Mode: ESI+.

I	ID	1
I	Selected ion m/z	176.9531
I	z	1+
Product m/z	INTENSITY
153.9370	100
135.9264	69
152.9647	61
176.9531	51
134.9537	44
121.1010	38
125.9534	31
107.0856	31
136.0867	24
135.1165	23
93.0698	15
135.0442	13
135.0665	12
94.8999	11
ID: No confident match or formula. Retention time: 7.3 min.

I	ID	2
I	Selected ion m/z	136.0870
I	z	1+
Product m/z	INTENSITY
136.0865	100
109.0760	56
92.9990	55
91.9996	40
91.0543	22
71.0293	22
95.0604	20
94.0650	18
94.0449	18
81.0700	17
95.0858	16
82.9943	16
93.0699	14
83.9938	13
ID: Tentative composition C7H10N3+. Retention time: 7.3 min.

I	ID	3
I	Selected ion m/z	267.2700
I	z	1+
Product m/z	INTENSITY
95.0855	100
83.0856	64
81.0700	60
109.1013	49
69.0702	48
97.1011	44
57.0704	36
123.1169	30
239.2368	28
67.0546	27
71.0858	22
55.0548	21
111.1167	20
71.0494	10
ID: Ion formula C18H35O+; adduct and structure open. Class: Fatty Acyls. Confidence 1.00. Retention time: 7.3 min.
Fragment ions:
  55.0548 = C4H7+
  57.0704 = C4H9+
  67.0546 = C5H7+
  69.0702 = C5H9+
  71.0494 = C4H7O+
  71.0858 = C5H11+
  81.0700 = C6H9+
  83.0856 = C6H11+
  95.0855 = C7H11+
  97.1011 = C7H13+
  109.1013 = C8H13+
  111.1167 = C8H15+
  123.1169 = C9H15+
  239.2368 = C16H31O+ (C2H4 lost)

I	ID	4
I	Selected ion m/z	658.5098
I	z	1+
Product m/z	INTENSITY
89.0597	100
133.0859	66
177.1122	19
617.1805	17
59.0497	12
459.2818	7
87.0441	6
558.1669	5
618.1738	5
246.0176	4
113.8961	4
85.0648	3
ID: Ion C33H72NO11+, likely [M+NH4]+ of C33H68O11; structure open. Confidence 0.77. Retention time: 7.4 min.
Fragment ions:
  59.0497 = C3H7O+
  87.0441 = C4H7O2+
  89.0597 = C4H9O2+
  133.0859 = C6H13O3+
  177.1122 = C8H17O4+
  459.2818 = C20H43O11+
Chance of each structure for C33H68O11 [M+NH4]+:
  0.23 C13-Alcohol-10-ethoxylate, CCCCCCCCCCCCCOCCOCCOCCOCCOCCOCCOCCOCCOCCOCCO
  0.20 CCCCCCCCCCCC(C)OCCOCCOCCOCCOCCOCCOCCOCCOCCOCCO
  0.05 CC(C)CCCCCCCCCCOCCOCCOCCOCCOCCOCCOCCOCCOCCOCCO
  0.52 something else

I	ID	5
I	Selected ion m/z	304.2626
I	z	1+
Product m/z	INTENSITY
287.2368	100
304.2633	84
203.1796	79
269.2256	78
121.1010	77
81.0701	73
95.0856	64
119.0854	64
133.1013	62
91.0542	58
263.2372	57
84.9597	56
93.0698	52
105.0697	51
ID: Tentative composition C20H34NO+. Confidence 0.89. Retention time: 7.4 min.
Fragment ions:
  81.0701 = C6H9+
  91.0542 = C7H7+
  93.0698 = C7H9+
  95.0856 = C7H11+
  105.0697 = C8H9+
  119.0854 = C9H11+
  121.1010 = C9H13+
  133.1013 = C10H13+
  203.1796 = C15H23+
  263.2372 = C18H31O+ (C2H3N lost)
  269.2256 = C20H29+ (H2O + NH3 lost)
  287.2368 = C20H31O+ (NH3 lost)
  304.2633 = C20H34NO+ (precursor)

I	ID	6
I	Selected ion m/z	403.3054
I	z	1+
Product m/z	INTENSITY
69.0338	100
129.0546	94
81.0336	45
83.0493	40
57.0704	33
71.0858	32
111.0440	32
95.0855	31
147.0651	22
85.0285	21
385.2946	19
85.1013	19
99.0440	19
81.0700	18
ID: [M+H]+ of C22H42O6; a weak lead is Span 40, CCCCCCCCCCCCCCCC(=O)OCC(O)C1OCC(O)C1O or something close to it. Confidence 0.66. Retention time: 7.4 min.
Fragment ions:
  57.0704 = C4H9+
  69.0338 = C4H5O+
  71.0858 = C5H11+
  81.0336 = C5H5O+
  81.0700 = C6H9+
  83.0493 = C5H7O+
  85.0285 = C4H5O2+
  85.1013 = C6H13+
  95.0855 = C7H11+
  99.0440 = C5H7O2+
  111.0440 = C6H7O2+
  129.0546 = C6H9O3+
  147.0651 = C6H11O4+
  385.2946 = C22H41O5+ (H2O lost)
Chance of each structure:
  0.66 Span 40, CCCCCCCCCCCCCCCC(=O)OCC(O)C1OCC(O)C1O as [M+H]+
  0.07 CCCCCCCCCCCCCCCC(=O)OC(C(O)CO)C(O)C(O)CO as [M+H-H2O]+
  0.06 CCCCCCCCCCCCCCCC(=O)OC(CO)C(O)C(O)C(O)CO as [M+H-H2O]+
  0.05 2,3,4,5,6-pentahydroxyhexyl hexadecanoate, CCCCCCCCCCCCCCCC(=O)OCC(O)C(O)C(O)C(O)CO as [M+H-H2O]+
  0.04 CCCCCCCCCCCCCCCC(=O)OC(CO)C1OCC(O)C1O as [M+H]+
  0.12 something else

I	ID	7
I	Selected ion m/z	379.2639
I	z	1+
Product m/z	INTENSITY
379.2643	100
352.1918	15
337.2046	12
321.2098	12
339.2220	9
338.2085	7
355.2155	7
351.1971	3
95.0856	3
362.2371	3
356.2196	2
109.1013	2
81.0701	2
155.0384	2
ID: Neutral losses: NH3 to 362.2371. By mass alone: 109.1013 C8H13+, 95.0856 C7H11+, 81.0701 C6H9+. Retention time: 7.4 min.

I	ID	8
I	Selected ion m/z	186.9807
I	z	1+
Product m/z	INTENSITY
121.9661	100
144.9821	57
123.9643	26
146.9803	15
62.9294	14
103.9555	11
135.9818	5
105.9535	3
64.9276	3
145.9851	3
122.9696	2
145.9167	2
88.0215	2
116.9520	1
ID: Likely inorganic or metal-containing ion. Confidence 0.80. Retention time: 7.4 min.

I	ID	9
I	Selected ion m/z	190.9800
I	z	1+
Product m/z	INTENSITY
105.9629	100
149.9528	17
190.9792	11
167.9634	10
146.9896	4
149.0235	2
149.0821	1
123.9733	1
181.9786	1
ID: Likely inorganic or metal-containing ion. Confidence 0.80. Retention time: 7.4 min.

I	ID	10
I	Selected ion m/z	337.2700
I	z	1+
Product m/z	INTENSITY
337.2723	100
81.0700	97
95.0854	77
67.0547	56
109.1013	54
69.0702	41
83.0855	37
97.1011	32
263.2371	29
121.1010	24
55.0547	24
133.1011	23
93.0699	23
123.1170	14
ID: By mass alone: 133.1011 C10H13+, 123.1170 C9H15+, 121.1010 C9H13+, 109.1013 C8H13+, 97.1011 C7H13+, 95.0854 C7H11+, 93.0699 C7H9+, 83.0855 C6H11+, 81.0700 C6H9+, 69.0702 C5H9+, 67.0547 C5H7+, 55.0547 C4H7+. Retention time: 7.5 min.

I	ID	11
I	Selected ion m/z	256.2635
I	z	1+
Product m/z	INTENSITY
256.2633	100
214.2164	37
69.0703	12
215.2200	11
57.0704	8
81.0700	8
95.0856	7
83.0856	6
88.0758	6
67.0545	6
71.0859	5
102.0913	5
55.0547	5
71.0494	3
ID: [M+H]+ of C16H33NO; a weak lead is amylamine-C11:0, CCCCCCCCCCC(=O)NCCCCC or something close to it. Confidence 0.54. Retention time: 7.5 min.
Fragment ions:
  55.0547 = C4H7+
  57.0704 = C4H9+
  67.0545 = C5H7+
  69.0703 = C5H9+
  71.0494 = C4H7O+
  71.0859 = C5H11+
  81.0700 = C6H9+
  83.0856 = C6H11+
  88.0758 = C4H10NO+
  95.0856 = C7H11+
  102.0913 = C5H12NO+
  214.2164 = C13H28NO+ (C3H6 lost)
  256.2633 = C16H34NO+ (precursor)

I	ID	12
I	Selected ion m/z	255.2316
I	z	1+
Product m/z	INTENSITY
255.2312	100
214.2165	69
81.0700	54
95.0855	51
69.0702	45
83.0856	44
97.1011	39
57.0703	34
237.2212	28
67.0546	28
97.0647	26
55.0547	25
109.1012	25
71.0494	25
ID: Ion formula C16H31O2+; adduct and structure open. Confidence 1.00. Retention time: 7.5 min.
Fragment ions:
  55.0547 = C4H7+
  57.0703 = C4H9+
  67.0546 = C5H7+
  69.0702 = C5H9+
  71.0494 = C4H7O+
  81.0700 = C6H9+
  83.0856 = C6H11+
  95.0855 = C7H11+
  97.0647 = C6H9O+
  97.1011 = C7H13+
  109.1012 = C8H13+
  237.2212 = C16H29O+ (H2O lost)
  255.2312 = C16H31O2+ (precursor)

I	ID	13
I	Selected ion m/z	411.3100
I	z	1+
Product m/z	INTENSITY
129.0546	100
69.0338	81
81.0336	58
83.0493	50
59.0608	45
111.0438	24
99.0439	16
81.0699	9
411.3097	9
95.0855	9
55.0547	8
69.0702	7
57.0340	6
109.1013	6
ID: [M+H-H2O]+ of C24H44O6; a weak lead is Sorbitan monooleate, CCCCCCCCC=CCCCCCCCC(=O)OCC(O)C1OCC(O)C1O or something close to it. Confidence 0.52. Retention time: 7.5 min.
Fragment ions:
  55.0547 = C4H7+
  57.0340 = C3H5O+
  69.0338 = C4H5O+
  69.0702 = C5H9+
  81.0336 = C5H5O+
  81.0699 = C6H9+
  83.0493 = C5H7O+
  95.0855 = C7H11+
  99.0439 = C5H7O2+
  109.1013 = C8H13+
  111.0438 = C6H7O2+
  129.0546 = C6H9O3+
  411.3097 = C24H43O5+ (precursor)
Chance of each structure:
  0.42 Sorbitan monooleate, CCCCCCCCC=CCCCCCCCC(=O)OCC(O)C1OCC(O)C1O as [M+H-H2O]+
  0.22 CCCCCCCCC=CCCCCCCCC(=O)OC1COC2C(O)COC12 as [M+H]+
  0.05 CCCCCCCCC=CCCCCCCCC(=O)OC(CO)C1OCC(O)C1O as [M+H-H2O]+
  0.31 something else

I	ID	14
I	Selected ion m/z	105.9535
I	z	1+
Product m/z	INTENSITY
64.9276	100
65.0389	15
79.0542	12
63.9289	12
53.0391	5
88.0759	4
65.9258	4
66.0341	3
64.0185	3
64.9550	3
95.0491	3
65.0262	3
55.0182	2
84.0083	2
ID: Likely inorganic or metal-containing ion. A better scan would help confirm this. Confidence 0.78. Retention time: 7.5 min.

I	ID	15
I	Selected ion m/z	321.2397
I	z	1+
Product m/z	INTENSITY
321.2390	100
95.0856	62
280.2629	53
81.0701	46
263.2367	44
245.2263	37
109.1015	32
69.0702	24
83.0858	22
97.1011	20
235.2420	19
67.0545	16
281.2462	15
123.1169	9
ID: Tentative composition C18H34NaO3+. Another ion of the same compound would help confirm this. Confidence 0.73. Retention time: 7.5 min.
Fragment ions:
  67.0545 = C5H7+
  69.0702 = C5H9+
  81.0701 = C6H9+
  83.0858 = C6H11+
  95.0856 = C7H11+
  97.1011 = C7H13+
  109.1015 = C8H13+
  123.1169 = C9H15+
  235.2420 = C17H31+ (CH3NaO3 lost)
  245.2263 = C18H29+ (H5NaO3 lost)
  263.2367 = C18H31O+ (H3NaO2 lost)
  321.2390 = C18H34NaO3+ (precursor)

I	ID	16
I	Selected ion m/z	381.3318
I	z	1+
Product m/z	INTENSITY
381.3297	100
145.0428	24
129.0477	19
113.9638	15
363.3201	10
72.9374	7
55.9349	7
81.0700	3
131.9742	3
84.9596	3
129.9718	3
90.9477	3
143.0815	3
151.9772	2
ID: By mass alone: 143.0815 C6H11N2O2+, 81.0700 C6H9+. Retention time: 7.5 min.

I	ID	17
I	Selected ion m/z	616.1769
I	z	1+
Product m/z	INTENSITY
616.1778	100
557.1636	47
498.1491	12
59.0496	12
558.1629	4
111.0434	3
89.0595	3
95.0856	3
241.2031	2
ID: By mass alone: 95.0856 C7H11+, 89.0595 C4H9O2+, 59.0496 C3H7O+. Tentative formulas, best first: C28H30N3O13+, score 0.26. Retention time: 7.5 min.

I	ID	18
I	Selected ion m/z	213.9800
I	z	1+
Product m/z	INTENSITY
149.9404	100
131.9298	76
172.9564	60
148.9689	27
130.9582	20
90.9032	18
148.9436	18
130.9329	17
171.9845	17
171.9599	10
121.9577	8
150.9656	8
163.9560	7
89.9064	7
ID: Likely inorganic or metal-containing ion. Confidence 0.80. Retention time: 7.5 min.

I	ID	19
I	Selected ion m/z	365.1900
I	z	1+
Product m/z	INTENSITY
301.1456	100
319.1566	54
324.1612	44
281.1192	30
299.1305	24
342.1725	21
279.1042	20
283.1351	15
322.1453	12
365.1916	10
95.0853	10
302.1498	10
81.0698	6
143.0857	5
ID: By mass alone: 95.0853 C7H11+, 81.0698 C6H9+. Retention time: 7.5 min.

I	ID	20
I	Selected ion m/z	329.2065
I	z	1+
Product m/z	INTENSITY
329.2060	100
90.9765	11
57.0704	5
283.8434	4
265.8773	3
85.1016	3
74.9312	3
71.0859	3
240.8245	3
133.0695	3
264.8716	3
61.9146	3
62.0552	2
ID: By mass alone: 85.1016 C6H13+, 71.0859 C5H11+, 57.0704 C4H9+. Retention time: 7.6 min.

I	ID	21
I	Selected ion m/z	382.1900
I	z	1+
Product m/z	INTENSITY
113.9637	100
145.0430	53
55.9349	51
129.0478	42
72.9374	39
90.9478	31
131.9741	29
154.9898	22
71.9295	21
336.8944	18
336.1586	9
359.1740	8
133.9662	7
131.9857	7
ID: Not annotated. Retention time: 7.6 min.

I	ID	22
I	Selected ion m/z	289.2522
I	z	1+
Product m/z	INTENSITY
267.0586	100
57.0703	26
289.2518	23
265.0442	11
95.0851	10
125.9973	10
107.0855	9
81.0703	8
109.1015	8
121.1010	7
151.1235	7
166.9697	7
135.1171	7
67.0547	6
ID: Tentative composition C20H33O+. Much of the strong signal is not assigned to this ion. Retention time: 7.6 min.

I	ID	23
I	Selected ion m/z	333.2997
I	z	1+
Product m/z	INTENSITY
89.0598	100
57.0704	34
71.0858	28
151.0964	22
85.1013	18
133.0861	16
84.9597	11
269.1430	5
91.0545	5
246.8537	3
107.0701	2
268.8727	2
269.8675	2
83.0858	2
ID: [M+H]+ of C19H40O4; a weak lead is 2-[2-(2-tridecoxyethoxy)ethoxy]ethanol, CCCCCCCCCCCCCOCCOCCOCCO or something close to it. Class: Organooxygen compounds. Confidence 0.63. Retention time: 7.6 min.
Fragment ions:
  57.0704 = C4H9+
  71.0858 = C5H11+
  85.1013 = C6H13+
  91.0545 = C7H7+
  151.0964 = C6H15O4+
Chance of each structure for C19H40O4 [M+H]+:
  0.63 2-[2-(2-tridecoxyethoxy)ethoxy]ethanol, CCCCCCCCCCCCCOCCOCCOCCO
  0.04 2-[2-[2-(11-methyldodecoxy)ethoxy]ethoxy]ethanol, CC(C)CCCCCCCCCCOCCOCCOCCO
  0.33 something else

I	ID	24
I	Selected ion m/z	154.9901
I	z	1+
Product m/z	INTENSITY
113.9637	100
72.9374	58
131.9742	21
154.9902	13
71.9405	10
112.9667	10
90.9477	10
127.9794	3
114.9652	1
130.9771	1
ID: Likely inorganic or metal-containing ion. Confidence 0.80. Retention time: 7.6 min.

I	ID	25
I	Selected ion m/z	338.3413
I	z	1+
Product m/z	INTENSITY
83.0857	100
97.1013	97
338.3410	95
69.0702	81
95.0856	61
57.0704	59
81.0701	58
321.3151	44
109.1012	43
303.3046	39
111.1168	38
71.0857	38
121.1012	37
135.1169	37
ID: Ion C22H44NO+, likely [M+H]+ of C22H43NO; structure open. Confidence 0.94. Retention time: 7.6 min.
Fragment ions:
  57.0704 = C4H9+
  69.0702 = C5H9+
  71.0857 = C5H11+
  81.0701 = C6H9+
  83.0857 = C6H11+
  95.0856 = C7H11+
  97.1013 = C7H13+
  109.1012 = C8H13+
  111.1168 = C8H15+
  121.1012 = C9H13+
  135.1169 = C10H15+
  303.3046 = C22H39+ (H2O + NH3 lost)
  321.3151 = C22H41O+ (NH3 lost)
  338.3410 = C22H44NO+ (precursor)

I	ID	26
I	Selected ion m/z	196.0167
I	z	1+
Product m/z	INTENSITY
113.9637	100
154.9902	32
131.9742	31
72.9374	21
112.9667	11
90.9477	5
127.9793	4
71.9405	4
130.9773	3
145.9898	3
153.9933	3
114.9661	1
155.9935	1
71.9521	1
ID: Likely inorganic or metal-containing ion. Confidence 0.80. Retention time: 7.7 min.

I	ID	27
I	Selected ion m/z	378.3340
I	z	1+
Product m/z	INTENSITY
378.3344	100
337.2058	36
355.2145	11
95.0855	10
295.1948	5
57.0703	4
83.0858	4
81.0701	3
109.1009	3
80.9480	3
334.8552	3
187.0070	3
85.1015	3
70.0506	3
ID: By mass alone: 109.1009 C8H13+, 95.0855 C7H11+, 85.1015 C6H13+, 83.0858 C6H11+, 81.0701 C6H9+, 57.0703 C4H9+. Retention time: 7.7 min.

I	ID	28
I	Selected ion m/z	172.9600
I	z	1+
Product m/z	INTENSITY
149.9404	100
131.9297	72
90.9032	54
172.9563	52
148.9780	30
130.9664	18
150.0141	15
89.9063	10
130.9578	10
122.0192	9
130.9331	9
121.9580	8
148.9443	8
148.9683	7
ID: Likely inorganic or metal-containing ion. Confidence 0.80. Retention time: 7.7 min.

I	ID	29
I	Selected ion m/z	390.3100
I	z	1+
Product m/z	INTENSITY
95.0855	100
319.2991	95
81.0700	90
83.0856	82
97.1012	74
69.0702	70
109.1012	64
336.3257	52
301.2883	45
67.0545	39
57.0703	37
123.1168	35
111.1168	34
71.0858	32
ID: By mass alone: 123.1168 C9H15+, 111.1168 C8H15+, 109.1012 C8H13+, 97.1012 C7H13+, 95.0855 C7H11+, 83.0856 C6H11+, 81.0700 C6H9+, 71.0858 C5H11+, 69.0702 C5H9+, 67.0545 C5H7+, 57.0703 C4H9+. Retention time: 7.7 min.

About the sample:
Organism: Mus musculus
Instrument: Q Exactive
Study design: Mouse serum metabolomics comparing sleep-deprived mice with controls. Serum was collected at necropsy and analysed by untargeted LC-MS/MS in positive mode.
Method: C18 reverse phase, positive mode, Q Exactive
Health: healthy
Treatment: control (no sleep deprivation)
Extract: methanol-water (4:1)
Strain: C57BL/6N
Material: serum
Dataset: ONR Primary - plasma
Keywords: sleep, GNPS, plasma, metabolomics
